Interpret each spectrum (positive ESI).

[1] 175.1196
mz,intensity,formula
84.0446,19,C4H6NO+ loss of C2H9N3O
84.9599,10,
100.9911,8,
112.0758,17,
112.0871,7,C5H10N3+ loss of CH5NO2
114.0552,4,C5H8NO2+ loss of CH7N3
115.0865,3,C5H11N2O+ loss of CH4N2O
116.0707,65,C5H10NO2+ loss of CH5N3
129.0659,3,C5H9N2O2+ loss of CH6N2
130.0501,11,
130.0976,23,C5H12N3O+ loss of CH3NO
133.9283,4,
146.9966,4,
151.9383,5,
157.0607,5,
157.1085,6,C6H13N4O+ loss of H2O
158.0451,4,
158.0811,5,
158.0925,25,C6H12N3O2+ loss of NH3
165.0073,9,
175.1193,100,C6H15N4O2+ (precursor)
Identity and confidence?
Tentatively Arginine, NC(N)=NCCCC(N)C(=O)O (C6H14N4O2, [M+H]+). It comes off at 0.5 min.
Candidates for C6H14N4O2 [M+H]+, with the chance of each: Arginine, NC(N)=NCCCC(N)C(=O)O 56% | 2-amino-4-[carbamimidoyl(methyl)amino]butanoic acid, CN(CCC(N)C(=O)O)C(=N)N 4% | not listed 40%

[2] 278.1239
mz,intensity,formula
85.0649,1,C5H9O+
87.0444,1,C4H7O2+
104.1071,1,C5H14NO+
111.0443,1,C6H7O2+
113.0234,9,C5H5O3+
129.0184,6,C5H5O4+
130.0499,2,C5H8NO3+
155.0340,20,
157.0499,3,C7H9O4+
173.0447,28,C7H9O5+
183.0291,2,C8H7O5+ loss of C3H13NO2
201.0395,8,C8H9O6+ loss of C3H11NO
214.1072,2,C10H16NO4+ loss of CH2O2 + H2O
218.1028,1,C9H16NO5+ loss of C2H4O2
219.0502,17,C8H11O7+ loss of C3H9N
232.1181,3,C10H18NO5+ loss of CH2O2
278.1238,100,C11H20NO7+ (precursor)
What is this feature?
Tentatively C[N+](C)(C)CCOC(=O)CC(O)(CC(=O)O)C(=O)O (C11H20NO7, [M]+). It comes off at 0.5 min.
Candidates for C11H20NO7 [M]+, with the chance of each: C[N+](C)(C)CCOC(=O)CC(O)(CC(=O)O)C(=O)O 59% | C[N+](C)(C)CCOC(=O)C(O)(CC(=O)O)CC(=O)O 12% | C[N+](C)(C)CCOC(=O)CC(C(=O)O)C(O)C(=O)O 6% | not listed 23%

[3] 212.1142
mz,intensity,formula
81.0339,5,C5H5O+
85.0286,100,C4H5O2+
91.0389,18,C3H7O3+
97.0285,27,C5H5O2+
99.0443,8,C5H7O2+
109.0288,5,C6H5O2+
109.0763,22,
124.0871,40,
126.0224,14,
126.1028,4,
127.0392,34,C6H7O3+ loss of CH11NO3
145.0498,66,C6H9O4+ loss of CH9NO2
152.0383,4,
163.0604,14,C6H11O5+ loss of CH7NO
166.0975,24,
170.0920,19,
180.0861,4,C6H14NO5+ loss of CH4O
195.0766,10,
195.1127,7,
What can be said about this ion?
[M+NH4]+ of C7H14O6; a weak lead is Methyl beta-galactoside, COC1OC(CO)C(O)C(O)C1O or something close to it. A better scan would help confirm this. It comes off at 0.5 min.
Candidates for C7H14O6 [M+NH4]+, with the chance of each: Methyl beta-galactoside, COC1OC(CO)C(O)C(O)C1O 60% | not listed 40%

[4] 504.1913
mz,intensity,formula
81.0338,42,C5H5O+
84.0812,15,
85.0286,71,C4H5O2+
86.0965,27,
97.0286,48,C5H5O2+
99.0442,25,C5H7O2+
109.0284,27,C6H5O2+
116.0707,14,
127.0392,100,C6H7O3+
129.1020,16,
145.0496,61,C6H9O4+
158.0923,15,
175.1193,69,
182.0811,14,C9H12NO3+
187.1442,47,
211.0600,15,C10H11O5+
223.0607,14,C11H11O5+
229.0701,23,C10H13O6+
253.0716,21,C12H13O6+
271.0816,63,C12H15O7+
273.1180,18,C9H21O9+
289.0925,43,
Best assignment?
Best ion formula, uncertain: C18H34NO15+. A better scan would help confirm this. It comes off at 0.6 min.

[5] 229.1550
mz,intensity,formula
82.0644,15,C5H8N+
84.0436,5,C4H6NO+
86.0956,4,C5H12N+
90.0541,4,C3H8NO2+
109.0762,16,C6H9N2+
110.0602,59,C6H8NO+
112.0394,17,C5H6NO2+
123.0549,3,C6H7N2O+
124.0762,3,C7H10NO+
125.0710,16,C6H9N2O+
127.0867,32,C6H11N2O+
128.0708,10,C6H10NO2+
142.0865,12,C7H12NO2+ loss of C4H9NO
151.0868,40,C8H11N2O+ loss of C3H10O2
152.0708,33,C8H10NO2+ loss of C3H11NO
167.0815,6,C8H11N2O2+ loss of C3H10O
169.0974,72,C8H13N2O2+ loss of C3H8O
183.0771,9,
183.1125,6,C9H15N2O2+ loss of C2H6O
193.0979,6,
211.1080,46,
229.1549,100,C11H21N2O3+ (precursor)
Annotation?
Best ion formula, uncertain: C11H21N2O3+. It comes off at 0.6 min.

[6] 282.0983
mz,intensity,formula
81.0339,26,C5H5O+
85.0285,14,C4H5O2+
86.0967,32,C5H12N+
87.0443,21,C4H7O2+
88.0395,18,C3H6NO2+
97.0285,14,C5H5O2+
104.0528,20,C4H10NS+
114.0550,17,C5H8NO2+
132.1020,33,C6H14NO2+
133.0319,81,C5H9O2S+
150.0586,70,C5H12NO2S+
170.0817,21,C8H12NO3+
182.0630,17,C9H12NOS+
188.0919,14,C8H14NO4+ loss of C2H6O2S
200.0742,35,C9H14NO2S+ loss of CH6O4
211.0606,18,
218.0843,26,C9H16NO3S+ loss of CH2O2 + H2O
229.0714,27,
236.0952,65,C9H18NO4S+ loss of CH2O2
246.0797,100,C10H16NO4S+ loss of 2 H2O
264.0905,59,C10H18NO5S+ loss of H2O
282.1013,88,C10H20NO6S+ (precursor)
Identity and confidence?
Best ion formula, uncertain: C10H20NO6S+. It comes off at 0.6 min.

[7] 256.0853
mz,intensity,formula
95.0492,6,C6H7O+
108.0115,4,C2H6NO2S+
126.0221,100,C2H8NO3S+
133.0319,4,C5H9O2S+
220.0641,17,C8H14NO4S+ loss of 2 H2O
238.0746,18,C8H16NO5S+ loss of H2O
256.0850,25,C8H18NO6S+ (precursor)
Annotation?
[M+H]+ of C8H17NO6S, probably CC(C)(CO)C(O)C(=O)NCCS(=O)(=O)O. It comes off at 0.6 min.
Candidates for C8H17NO6S [M+H]+, with the chance of each: CC(C)(CO)C(O)C(=O)NCCS(=O)(=O)O 74% | not listed 26%

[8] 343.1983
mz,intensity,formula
84.0446,4,C4H6NO+
84.0811,5,C5H10N+
100.0757,7,C5H10NO+
101.0711,7,C4H9N2O+
116.0706,7,C5H10NO2+
129.1023,19,C6H13N2O+
130.0501,15,C5H8NO3+
147.0765,46,C5H11N2O3+
169.1339,5,C9H17N2O+
197.1284,13,C10H17N2O2+
211.1079,5,C10H15N2O3+
227.1031,13,C10H15N2O4+
244.1296,100,C10H18N3O4+ loss of C5H9NO
326.1716,25,C15H24N3O5+ loss of NH3
343.1985,58,C15H27N4O5+ (precursor)
Annotation?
[M+H]+ of C15H26N4O5; a weak lead is Val-Pro-Gln, CC(C)C(N)C(=O)N1CCCC1C(=O)NC(CCC(N)=O)C(=O)O or something close to it. It comes off at 0.7 min.
Candidates for C15H26N4O5 [M+H]+, with the chance of each: Val-Pro-Gln, CC(C)C(N)C(=O)N1CCCC1C(=O)NC(CCC(N)=O)C(=O)O 55% | not listed 45%

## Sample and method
Organism or sample type: Mus musculus
MS platform: Q Exactive
Material: feces
Dataset: IHCair BSH mouse fecal QE
Repository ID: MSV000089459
